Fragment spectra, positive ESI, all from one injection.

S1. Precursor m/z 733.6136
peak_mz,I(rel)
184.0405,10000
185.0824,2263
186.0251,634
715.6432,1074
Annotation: Tentative composition C42H86O7P+. A better scan would help confirm this. Some main peaks are unassigned, so the spectrum may be mixed. RT = 1213 s

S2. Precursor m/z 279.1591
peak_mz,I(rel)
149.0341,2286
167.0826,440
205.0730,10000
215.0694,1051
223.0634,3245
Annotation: The ion is C16H23O4+. A better scan would help confirm this. Some main peaks are unassigned, so the spectrum may be mixed. RT = 1214 s

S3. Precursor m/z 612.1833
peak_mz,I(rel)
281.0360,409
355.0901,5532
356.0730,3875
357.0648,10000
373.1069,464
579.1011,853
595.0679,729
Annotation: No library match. Ranked ion formulas (unconfirmed): C29H30N3O12+ (score 0.18, explains 84%). RT = 1222 s

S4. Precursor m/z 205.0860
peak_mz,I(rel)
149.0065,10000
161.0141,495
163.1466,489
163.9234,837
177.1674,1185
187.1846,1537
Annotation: Tentative composition C12H13O3+. Some main peaks are unassigned, so the spectrum may be mixed. RT = 1224 s

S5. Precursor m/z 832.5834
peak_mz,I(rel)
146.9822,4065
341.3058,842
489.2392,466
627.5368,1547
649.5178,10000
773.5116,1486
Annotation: A weak lead: PC 38:4, C46H84NO8P, [M+Na]+. Confidence 0.50. RT = 1232 s.
Annotated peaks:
773.5116: C43H75NaO8P+
627.5368: C41H71O4+
489.2392: C25H39NaO6P+
341.3058: C21H41O3+
146.9822: C2H5NaO4P+

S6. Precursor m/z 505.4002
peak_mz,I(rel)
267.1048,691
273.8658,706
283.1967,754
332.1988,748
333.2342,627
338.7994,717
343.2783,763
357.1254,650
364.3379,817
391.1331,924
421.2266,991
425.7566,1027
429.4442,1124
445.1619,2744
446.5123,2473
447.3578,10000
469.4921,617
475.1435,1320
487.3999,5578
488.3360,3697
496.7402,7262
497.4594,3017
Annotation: Tentative composition C30H53N2O4+. A better scan would help confirm this. RT = 1235 s

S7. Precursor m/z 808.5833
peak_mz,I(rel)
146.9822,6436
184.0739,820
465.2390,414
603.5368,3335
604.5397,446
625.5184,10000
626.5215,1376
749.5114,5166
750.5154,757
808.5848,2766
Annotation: The ion is C44H84NNaO8P+. Confidence 0.95. RT = 1245 s.
Annotated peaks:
808.5848: precursor
749.5114: C41H75NaO8P+
603.5368: C39H71O4+
465.2390: C23H39NaO6P+
146.9822: C2H5NaO4P+

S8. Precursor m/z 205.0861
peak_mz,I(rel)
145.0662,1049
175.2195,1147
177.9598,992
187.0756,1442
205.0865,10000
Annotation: C12H13O3+; most likely C12H12O3 as [M+H]+. No structure assigned. RT = 1246 s

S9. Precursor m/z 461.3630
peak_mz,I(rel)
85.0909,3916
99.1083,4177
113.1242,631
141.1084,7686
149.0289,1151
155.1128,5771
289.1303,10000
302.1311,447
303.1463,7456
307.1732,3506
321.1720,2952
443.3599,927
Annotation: The ion is C29H49O4+. A better scan would help confirm this. Some main peaks are unassigned, so the spectrum may be mixed. RT = 1253 s

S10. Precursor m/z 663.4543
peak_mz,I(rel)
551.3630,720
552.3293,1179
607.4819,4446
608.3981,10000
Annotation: Tentative composition C42H64O4P+. A better scan would help confirm this. Confidence 0.87. RT = 1259 s.
Candidates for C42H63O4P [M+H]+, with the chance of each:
Tris(2,4-di-tert-butylphenyl)phosphate, CC(C)(C)c1ccc(OP(=O)(Oc2ccc(C(C)(C)C)cc2C(C)(C)C)Oc2ccc(C(C)(C)C)cc2C(C)(C)C)c(C(C)(C)C)c1, p=0.33
none of these, p=0.67
Annotated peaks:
608.3981: C38H57O4P+•

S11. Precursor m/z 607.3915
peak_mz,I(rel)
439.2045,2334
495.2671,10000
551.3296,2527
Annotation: C38H56O4P+; most likely C38H55O4P as [M+H]+. No structure assigned. Class: Organic phosphoric acids and derivatives. Confidence 0.88. RT = 1261 s.
Candidates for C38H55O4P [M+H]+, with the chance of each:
CC(C)(C)c1ccc(OP(=O)(Oc2ccc(C(C)(C)C)cc2C(C)(C)C)Oc2ccc(C(C)(C)C)cc2C(C)(C)C)cc1 (in silico), p=0.16
(2-tert-butylphenyl) bis(2,4-ditert-butylphenyl) phosphate, CC(C)(C)c1ccc(OP(=O)(Oc2ccccc2C(C)(C)C)Oc2ccc(C(C)(C)C)cc2C(C)(C)C)c(C(C)(C)C)c1, p=0.04
none of these, p=0.80
Annotated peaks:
551.3296: C34H48O4P+
495.2671: C30H40O4P+
439.2045: C26H32O4P+

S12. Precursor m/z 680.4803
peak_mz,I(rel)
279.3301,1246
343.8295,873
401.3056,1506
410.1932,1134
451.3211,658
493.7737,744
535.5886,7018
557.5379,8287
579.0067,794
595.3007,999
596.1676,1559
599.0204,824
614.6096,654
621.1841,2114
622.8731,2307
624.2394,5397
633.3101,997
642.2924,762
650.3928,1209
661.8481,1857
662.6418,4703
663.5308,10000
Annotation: Tentative composition C42H67NO4P+. Another ion of the same compound would help confirm this. Some main peaks are unassigned, so the spectrum may be mixed. RT = 1265 s

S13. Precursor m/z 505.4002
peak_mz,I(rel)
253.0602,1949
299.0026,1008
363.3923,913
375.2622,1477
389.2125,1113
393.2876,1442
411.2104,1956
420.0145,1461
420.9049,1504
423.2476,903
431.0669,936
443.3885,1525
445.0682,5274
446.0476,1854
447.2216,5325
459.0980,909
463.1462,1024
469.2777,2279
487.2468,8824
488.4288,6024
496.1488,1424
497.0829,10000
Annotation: Tentative composition C30H53N2O4+. A better scan would help confirm this. RT = 1280 s

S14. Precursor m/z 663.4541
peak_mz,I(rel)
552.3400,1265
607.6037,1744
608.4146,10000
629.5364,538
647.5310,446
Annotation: [M+H]+ of C42H63O4P, probably Tris(2,4-di-tert-butylphenyl)phosphate, CC(C)(C)c1ccc(OP(=O)(Oc2ccc(C(C)(C)C)cc2C(C)(C)C)Oc2ccc(C(C)(C)C)cc2C(C)(C)C)c(C(C)(C)C)c1. Class: Organic phosphoric acids and derivatives. A better scan would help confirm this. Confidence 0.78. RT = 1281 s.
Candidates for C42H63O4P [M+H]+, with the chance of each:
Tris(2,4-di-tert-butylphenyl)phosphate, CC(C)(C)c1ccc(OP(=O)(Oc2ccc(C(C)(C)C)cc2C(C)(C)C)Oc2ccc(C(C)(C)C)cc2C(C)(C)C)c(C(C)(C)C)c1, p=0.78
none of these, p=0.22

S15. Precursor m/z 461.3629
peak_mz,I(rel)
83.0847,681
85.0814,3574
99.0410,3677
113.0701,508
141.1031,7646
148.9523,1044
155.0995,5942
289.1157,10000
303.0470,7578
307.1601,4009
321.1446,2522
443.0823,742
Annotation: The ion is C29H49O4+. A better scan would help confirm this. Some main peaks are unassigned, so the spectrum may be mixed. RT = 1282 s

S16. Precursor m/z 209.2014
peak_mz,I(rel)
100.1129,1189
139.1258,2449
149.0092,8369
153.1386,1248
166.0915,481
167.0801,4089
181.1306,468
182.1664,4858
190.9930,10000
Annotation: The ion is C13H25N2+. A better scan would help confirm this. Some main peaks are unassigned, so the spectrum may be mixed. RT = 1291 s

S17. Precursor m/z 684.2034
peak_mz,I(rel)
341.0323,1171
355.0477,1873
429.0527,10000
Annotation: Likely siloxane background ion. A better scan would help confirm this. Confidence 0.93. RT = 1297 s

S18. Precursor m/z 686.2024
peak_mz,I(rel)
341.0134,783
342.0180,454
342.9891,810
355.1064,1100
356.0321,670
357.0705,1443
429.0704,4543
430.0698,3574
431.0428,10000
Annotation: Likely siloxane background ion. A better scan would help confirm this. Confidence 0.93. RT = 1297 s

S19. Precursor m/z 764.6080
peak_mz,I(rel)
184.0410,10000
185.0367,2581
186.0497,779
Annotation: Tentative composition C42H85NO8P+. The selected precursor is its M+2 isotope peak. RT = 1308 s

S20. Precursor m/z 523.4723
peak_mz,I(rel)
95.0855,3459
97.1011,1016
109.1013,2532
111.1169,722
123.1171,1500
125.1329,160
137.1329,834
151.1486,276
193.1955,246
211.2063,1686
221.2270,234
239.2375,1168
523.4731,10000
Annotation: Tentative composition C33H63O4+. RT = 1310 s.
Annotated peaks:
523.4731: precursor
239.2375: C16H31O+
221.2270: C16H29+
211.2063: C14H27O+
193.1955: C14H25+
151.1486: C11H19+
137.1329: C10H17+
125.1329: C9H17+
123.1171: C9H15+
111.1169: C8H15+
109.1013: C8H13+
97.1011: C7H13+
95.0855: C7H11+

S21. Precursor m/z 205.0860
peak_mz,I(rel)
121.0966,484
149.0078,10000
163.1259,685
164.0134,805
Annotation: Tentative composition C12H13O3+. A better scan would help confirm this. Some main peaks are unassigned, so the spectrum may be mixed. RT = 1311 s

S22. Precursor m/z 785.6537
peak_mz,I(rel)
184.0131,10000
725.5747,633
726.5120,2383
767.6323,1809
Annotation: Tentative composition C45H90N2O6P+. Confidence 0.71. RT = 1314 s

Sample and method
MS platform: LTQ Velos ETD
Method: lipidomics LC-MS/MS positive mode
Run type: pooled QC
Study: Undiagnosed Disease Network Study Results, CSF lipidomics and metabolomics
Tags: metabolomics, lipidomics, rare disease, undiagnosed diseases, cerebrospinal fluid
